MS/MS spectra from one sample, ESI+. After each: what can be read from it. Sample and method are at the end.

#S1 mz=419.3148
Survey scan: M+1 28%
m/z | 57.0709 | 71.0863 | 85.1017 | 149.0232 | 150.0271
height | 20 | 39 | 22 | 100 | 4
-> By mass alone: 85.1017 C6H13+, 71.0863 C5H11+. RT 18.1 min. CE 30.

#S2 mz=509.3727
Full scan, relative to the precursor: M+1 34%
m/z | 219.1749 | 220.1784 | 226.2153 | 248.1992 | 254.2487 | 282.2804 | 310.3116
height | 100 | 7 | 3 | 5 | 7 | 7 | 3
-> Ranked ion formulas (unconfirmed): C32H49N2O3+, score 0.77. The first would be C32H48N2O3 as [M+H]+. Under C32H49N2O3+: assigned ions: 282.2804 C18H36NO+, 254.2487 C16H32NO+, 219.1749 C15H23O+. RT 18.1 min. CE 30.

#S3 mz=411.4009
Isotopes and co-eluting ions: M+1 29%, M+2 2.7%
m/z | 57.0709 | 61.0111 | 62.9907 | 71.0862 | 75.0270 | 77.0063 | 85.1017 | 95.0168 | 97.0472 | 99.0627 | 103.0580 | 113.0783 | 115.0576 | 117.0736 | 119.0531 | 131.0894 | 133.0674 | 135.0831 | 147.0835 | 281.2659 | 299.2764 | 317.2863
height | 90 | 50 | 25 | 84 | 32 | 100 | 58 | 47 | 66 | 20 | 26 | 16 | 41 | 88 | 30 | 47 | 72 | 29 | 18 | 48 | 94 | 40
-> By mass alone: 85.1017 C6H13+, 71.0862 C5H11+. RT 18.1 min. CE 30.

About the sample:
Organism or sample type: Homo sapiens
MS platform: Agilent 6545 QTOF
Strain: MDA-MB-231
Extract: 80% methanol
Material: breast cancer cells
Genotype: KDM2B knockdown (shKDM2B)
This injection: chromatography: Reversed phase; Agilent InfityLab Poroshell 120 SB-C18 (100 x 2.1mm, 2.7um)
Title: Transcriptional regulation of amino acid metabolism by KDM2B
